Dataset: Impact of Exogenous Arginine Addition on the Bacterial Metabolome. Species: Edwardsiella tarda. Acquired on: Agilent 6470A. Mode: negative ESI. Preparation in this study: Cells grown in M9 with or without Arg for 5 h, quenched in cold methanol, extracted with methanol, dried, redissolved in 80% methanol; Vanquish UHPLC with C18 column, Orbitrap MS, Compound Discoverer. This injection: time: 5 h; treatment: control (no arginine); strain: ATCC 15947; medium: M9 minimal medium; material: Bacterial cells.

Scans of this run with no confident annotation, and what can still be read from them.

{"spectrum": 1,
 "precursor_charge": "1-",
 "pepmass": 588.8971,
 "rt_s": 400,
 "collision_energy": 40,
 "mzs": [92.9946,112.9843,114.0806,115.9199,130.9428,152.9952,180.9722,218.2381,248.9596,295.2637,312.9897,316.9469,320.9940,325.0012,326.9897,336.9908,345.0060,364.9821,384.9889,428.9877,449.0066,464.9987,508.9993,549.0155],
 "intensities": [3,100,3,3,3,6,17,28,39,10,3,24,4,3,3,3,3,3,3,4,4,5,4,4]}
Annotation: Likely inorganic or metal-containing ion.

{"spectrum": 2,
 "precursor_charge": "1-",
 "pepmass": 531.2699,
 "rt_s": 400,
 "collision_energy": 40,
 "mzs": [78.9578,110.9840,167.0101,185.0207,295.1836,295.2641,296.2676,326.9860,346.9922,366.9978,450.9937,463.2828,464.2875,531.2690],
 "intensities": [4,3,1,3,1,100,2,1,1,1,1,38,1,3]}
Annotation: Tentative composition C24H45NaO9P-. Another ion of the same compound would help confirm this.
Peaks: m/z 531.2690 precursor; m/z 463.2828 C23H44O7P- (CHNaO2 lost); m/z 295.2641 C19H35O2-

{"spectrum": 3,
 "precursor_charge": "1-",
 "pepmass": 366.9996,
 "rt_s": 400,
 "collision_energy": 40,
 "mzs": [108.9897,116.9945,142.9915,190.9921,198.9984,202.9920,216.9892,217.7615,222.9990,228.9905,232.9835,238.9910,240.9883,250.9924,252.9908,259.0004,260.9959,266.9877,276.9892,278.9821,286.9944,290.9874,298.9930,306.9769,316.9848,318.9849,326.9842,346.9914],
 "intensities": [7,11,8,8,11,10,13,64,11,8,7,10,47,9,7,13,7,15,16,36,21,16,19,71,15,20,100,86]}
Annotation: Losses from the precursor: HF to 346.9914, C2H4O2 to 306.9769.

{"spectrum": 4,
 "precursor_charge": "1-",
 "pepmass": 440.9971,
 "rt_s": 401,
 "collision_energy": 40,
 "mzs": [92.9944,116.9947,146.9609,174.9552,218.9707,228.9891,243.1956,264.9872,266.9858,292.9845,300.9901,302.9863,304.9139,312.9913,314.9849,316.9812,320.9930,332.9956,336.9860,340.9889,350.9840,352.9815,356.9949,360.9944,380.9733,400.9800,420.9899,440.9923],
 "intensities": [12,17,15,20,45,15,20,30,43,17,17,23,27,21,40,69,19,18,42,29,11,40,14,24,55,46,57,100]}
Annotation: Losses from the precursor: HF to 420.9899, C2H4O2 to 380.9733. The spectrum may be mixed.

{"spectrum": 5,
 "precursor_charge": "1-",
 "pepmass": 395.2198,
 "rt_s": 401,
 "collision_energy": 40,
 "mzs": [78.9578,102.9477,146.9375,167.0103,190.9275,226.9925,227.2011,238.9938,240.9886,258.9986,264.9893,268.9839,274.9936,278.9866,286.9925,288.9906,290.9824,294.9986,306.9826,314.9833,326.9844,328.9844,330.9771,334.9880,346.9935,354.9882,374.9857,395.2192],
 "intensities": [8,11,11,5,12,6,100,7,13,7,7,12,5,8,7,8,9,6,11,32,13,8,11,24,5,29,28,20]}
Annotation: Ion C18H36O7P-, likely [M-H]- of C18H37O7P; structure open. Some main peaks are unassigned, so the spectrum may be mixed. The spectrum may be mixed.

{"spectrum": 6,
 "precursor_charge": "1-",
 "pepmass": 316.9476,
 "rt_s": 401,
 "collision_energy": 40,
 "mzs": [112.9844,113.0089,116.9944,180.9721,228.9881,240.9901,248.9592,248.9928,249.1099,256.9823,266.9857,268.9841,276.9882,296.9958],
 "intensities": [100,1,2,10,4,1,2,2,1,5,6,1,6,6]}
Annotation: Reads as salt cluster ion (C5HO6F6Na2-).

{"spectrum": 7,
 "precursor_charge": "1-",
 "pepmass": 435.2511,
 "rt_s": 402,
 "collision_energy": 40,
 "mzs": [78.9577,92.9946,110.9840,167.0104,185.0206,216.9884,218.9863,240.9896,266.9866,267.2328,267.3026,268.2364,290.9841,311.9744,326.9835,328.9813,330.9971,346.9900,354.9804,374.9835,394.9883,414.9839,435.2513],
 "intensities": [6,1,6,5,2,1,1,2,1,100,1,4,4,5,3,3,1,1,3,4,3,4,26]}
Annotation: Ion C21H40O7P-, likely [M-H]- of C21H41O7P; structure open. Likely class: Glycerophospholipids. This scan alone may not settle the call.
Possible structures for C21H41O7P [M-H]- (probability): CCCCCCCC=CCCCCCCCC(=O)OCC(O)COP(=O)(O)OC (in silico) (0.10); something else (0.90)
Peaks: m/z 435.2513 precursor; m/z 267.2328 C17H31O2-; m/z 167.0104 C4H8O5P-; m/z 110.9840 CH4O4P-; m/z 78.9577 O3P-

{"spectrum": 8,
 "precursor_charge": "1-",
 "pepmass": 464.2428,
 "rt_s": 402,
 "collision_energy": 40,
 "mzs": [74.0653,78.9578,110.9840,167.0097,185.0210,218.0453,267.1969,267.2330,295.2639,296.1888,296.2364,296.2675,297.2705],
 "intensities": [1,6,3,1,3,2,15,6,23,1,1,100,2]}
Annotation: Ion formula C21H39NO8P-; adduct and structure open. This scan alone may not settle the call. Some main peaks are unassigned, so the spectrum may be mixed. The spectrum may be mixed.

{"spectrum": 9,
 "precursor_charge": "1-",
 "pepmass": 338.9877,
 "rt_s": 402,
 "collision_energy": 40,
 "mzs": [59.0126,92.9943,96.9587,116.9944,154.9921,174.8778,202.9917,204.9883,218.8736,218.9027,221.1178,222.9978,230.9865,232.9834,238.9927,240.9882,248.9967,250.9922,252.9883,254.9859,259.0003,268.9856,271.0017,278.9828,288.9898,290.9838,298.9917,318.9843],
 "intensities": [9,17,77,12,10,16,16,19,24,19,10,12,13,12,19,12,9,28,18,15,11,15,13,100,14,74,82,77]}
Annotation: Losses from the precursor: CH4S to 290.9838. The spectrum may be mixed.

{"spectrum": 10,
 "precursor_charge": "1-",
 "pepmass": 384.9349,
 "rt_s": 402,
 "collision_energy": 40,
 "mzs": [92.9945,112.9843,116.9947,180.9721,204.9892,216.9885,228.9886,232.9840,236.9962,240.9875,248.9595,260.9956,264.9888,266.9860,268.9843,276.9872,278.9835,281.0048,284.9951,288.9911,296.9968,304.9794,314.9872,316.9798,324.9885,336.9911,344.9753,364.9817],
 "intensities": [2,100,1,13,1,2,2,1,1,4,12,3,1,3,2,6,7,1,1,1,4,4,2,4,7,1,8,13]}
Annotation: Reads as salt cluster ion (C6O6F9Na2-).

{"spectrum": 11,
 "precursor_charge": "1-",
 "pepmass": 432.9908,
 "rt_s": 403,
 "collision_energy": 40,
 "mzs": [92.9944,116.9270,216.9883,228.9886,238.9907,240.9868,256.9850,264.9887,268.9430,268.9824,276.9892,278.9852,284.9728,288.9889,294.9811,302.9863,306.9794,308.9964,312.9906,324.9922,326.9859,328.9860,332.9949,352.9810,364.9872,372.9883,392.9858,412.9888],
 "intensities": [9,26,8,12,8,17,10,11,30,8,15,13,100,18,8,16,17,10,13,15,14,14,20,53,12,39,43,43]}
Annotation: Likely metal adduct ion. The spectrum may be mixed.

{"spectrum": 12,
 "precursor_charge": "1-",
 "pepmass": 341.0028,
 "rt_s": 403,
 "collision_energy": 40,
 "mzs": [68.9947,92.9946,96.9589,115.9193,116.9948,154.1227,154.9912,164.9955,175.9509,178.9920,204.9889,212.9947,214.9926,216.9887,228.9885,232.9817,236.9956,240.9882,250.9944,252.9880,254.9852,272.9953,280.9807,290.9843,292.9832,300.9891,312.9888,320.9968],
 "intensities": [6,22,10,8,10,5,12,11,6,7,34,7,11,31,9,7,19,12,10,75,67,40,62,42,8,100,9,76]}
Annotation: Losses from the precursor: HF to 320.9968, C2H4O2 to 280.9807.

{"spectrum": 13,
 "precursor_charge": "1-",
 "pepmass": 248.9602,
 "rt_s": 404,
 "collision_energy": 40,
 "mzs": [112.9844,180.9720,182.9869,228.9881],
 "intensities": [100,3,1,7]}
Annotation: Reads as salt cluster ion (C4O4F6Na-).

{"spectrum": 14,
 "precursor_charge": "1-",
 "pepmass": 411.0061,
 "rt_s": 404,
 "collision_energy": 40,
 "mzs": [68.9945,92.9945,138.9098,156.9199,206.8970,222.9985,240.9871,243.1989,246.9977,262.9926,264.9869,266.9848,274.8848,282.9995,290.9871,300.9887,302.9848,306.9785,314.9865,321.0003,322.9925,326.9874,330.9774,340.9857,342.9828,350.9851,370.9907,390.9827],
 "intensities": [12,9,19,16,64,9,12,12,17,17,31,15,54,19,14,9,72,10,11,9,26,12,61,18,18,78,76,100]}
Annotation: Likely inorganic or metal-containing ion. This scan alone may not settle the call. The spectrum may be mixed.

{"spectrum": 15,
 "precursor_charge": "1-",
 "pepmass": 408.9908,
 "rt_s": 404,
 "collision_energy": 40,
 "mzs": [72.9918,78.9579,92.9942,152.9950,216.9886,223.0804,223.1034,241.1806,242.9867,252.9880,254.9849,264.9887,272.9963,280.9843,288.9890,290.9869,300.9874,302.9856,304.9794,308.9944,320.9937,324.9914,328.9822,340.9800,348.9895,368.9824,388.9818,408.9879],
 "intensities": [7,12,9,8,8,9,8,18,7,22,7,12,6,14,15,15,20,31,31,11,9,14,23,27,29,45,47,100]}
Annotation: Losses from the precursor: HF to 388.9818. The spectrum may be mixed.

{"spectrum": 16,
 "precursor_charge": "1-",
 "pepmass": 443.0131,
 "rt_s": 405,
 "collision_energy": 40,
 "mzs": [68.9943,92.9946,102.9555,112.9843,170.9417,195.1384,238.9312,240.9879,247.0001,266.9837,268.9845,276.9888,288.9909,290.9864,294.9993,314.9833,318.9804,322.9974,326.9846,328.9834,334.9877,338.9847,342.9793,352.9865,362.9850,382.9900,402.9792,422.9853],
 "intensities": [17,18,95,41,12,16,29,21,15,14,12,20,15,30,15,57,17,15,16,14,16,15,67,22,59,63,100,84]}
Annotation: Losses from the precursor: C2H4O2 to 382.9900. The spectrum may be mixed.

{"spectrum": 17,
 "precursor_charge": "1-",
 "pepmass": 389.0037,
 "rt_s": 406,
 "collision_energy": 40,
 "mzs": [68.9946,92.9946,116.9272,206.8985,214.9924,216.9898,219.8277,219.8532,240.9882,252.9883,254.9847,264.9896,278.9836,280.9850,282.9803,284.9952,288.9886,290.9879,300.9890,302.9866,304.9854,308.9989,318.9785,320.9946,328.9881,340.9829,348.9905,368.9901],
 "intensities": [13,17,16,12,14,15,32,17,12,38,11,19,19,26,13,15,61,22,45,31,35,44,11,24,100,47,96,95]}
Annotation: Likely inorganic or metal-containing ion. This scan alone may not settle the call. The spectrum may be mixed.

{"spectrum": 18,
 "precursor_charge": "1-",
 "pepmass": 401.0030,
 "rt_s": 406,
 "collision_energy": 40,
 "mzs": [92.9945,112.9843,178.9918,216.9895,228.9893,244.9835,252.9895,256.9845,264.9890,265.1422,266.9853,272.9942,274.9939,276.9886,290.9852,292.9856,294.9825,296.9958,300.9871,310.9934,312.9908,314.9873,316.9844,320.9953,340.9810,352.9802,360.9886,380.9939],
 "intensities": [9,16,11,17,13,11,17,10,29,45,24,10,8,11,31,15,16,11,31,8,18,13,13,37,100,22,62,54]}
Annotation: Losses from the precursor: HF to 380.9939, C2H4O2 to 340.9810. The spectrum may be mixed.

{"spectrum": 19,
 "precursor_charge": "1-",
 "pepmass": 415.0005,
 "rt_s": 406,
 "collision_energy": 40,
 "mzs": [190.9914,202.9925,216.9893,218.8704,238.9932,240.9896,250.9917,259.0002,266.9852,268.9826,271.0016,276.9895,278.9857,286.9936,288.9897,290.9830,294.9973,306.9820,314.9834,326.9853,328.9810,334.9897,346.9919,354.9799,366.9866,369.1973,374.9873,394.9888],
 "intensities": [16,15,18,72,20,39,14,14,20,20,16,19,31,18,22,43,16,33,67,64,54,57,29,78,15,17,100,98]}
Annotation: Likely inorganic or metal-containing ion. This scan alone may not settle the call. The spectrum may be mixed.
